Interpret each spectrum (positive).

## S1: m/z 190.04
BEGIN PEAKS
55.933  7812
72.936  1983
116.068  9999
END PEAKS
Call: Likely inorganic or metal-containing ion. A better scan would help confirm this. tR 125 s.

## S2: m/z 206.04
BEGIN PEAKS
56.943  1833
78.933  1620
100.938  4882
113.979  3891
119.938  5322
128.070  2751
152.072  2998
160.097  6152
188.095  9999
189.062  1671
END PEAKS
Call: Likely inorganic or metal-containing ion. A better scan would help confirm this. tR 125 s.

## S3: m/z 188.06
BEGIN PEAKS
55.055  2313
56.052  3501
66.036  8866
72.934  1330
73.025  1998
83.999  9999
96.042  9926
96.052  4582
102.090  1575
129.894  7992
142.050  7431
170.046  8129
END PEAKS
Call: Likely inorganic or metal-containing ion. A better scan would help confirm this. tR 125 s.

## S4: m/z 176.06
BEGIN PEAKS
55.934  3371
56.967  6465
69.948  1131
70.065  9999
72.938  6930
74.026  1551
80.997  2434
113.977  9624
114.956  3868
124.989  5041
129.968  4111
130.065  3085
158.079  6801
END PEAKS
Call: Likely inorganic or metal-containing ion. A better scan would help confirm this. tR 125 s.

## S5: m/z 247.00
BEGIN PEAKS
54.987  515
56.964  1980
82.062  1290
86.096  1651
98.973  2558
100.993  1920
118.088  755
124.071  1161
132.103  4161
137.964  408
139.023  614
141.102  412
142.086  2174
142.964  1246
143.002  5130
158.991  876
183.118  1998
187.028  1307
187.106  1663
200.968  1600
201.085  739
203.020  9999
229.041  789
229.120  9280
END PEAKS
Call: Likely inorganic or metal-containing ion. A better scan would help confirm this. tR 124 s.

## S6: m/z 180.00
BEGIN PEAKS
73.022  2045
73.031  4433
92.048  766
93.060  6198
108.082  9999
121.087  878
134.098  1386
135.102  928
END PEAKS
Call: Likely inorganic or metal-containing ion. A better scan would help confirm this. tR 124 s.

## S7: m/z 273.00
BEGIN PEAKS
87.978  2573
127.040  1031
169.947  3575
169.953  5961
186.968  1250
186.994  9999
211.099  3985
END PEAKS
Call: Likely inorganic or metal-containing ion. A better scan would help confirm this. tR 124 s.

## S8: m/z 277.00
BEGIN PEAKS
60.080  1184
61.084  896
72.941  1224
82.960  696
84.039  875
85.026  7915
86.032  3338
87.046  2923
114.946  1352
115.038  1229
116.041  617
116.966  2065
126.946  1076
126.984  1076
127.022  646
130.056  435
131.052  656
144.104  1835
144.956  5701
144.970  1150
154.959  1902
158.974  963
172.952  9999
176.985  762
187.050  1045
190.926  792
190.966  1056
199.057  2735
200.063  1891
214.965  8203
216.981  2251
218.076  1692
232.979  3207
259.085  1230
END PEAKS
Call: Likely inorganic or metal-containing ion. A better scan would help confirm this. tR 123 s.

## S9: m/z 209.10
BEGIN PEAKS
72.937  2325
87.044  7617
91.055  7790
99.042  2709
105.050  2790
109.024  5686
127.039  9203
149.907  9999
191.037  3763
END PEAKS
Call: Likely inorganic or metal-containing ion. A better scan would help confirm this. tR 124 s.

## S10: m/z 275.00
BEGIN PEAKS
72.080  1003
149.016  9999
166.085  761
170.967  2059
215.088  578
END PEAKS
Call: Likely inorganic or metal-containing ion. A better scan would help confirm this. tR 124 s.

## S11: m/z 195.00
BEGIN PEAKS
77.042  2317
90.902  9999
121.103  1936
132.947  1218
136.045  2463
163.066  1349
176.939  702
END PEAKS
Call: Likely inorganic or metal-containing ion. tR 124 s.

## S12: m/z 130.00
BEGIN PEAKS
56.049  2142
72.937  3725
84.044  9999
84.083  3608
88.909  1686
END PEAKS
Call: Likely inorganic or metal-containing ion. A better scan would help confirm this. tR 124 s.

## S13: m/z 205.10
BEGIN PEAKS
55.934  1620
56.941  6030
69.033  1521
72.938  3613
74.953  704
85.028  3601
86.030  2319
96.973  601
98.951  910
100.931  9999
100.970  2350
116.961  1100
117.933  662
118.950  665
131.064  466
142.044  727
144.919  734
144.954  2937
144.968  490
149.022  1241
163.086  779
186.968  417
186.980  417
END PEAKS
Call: Likely inorganic or metal-containing ion. tR 123 s.

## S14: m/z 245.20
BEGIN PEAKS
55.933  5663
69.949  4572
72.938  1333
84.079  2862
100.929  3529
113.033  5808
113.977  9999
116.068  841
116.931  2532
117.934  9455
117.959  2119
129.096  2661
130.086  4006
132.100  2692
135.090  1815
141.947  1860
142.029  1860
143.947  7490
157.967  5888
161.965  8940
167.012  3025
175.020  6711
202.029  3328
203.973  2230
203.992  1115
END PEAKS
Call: Likely inorganic or metal-containing ion. A better scan would help confirm this. tR 124 s.

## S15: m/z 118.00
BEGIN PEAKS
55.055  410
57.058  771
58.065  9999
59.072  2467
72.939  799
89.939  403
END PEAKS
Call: Likely inorganic or metal-containing ion. A better scan would help confirm this. tR 123 s.

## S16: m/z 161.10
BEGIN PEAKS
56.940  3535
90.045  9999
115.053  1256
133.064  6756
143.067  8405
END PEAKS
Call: Likely inorganic or metal-containing ion. A better scan would help confirm this. tR 123 s.

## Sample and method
Species: Mus musculus
Instrument: ABI Sciex 5600 TripleTOF
Material: serum
Genotype: wild type
Treatment: none (chow diet)
This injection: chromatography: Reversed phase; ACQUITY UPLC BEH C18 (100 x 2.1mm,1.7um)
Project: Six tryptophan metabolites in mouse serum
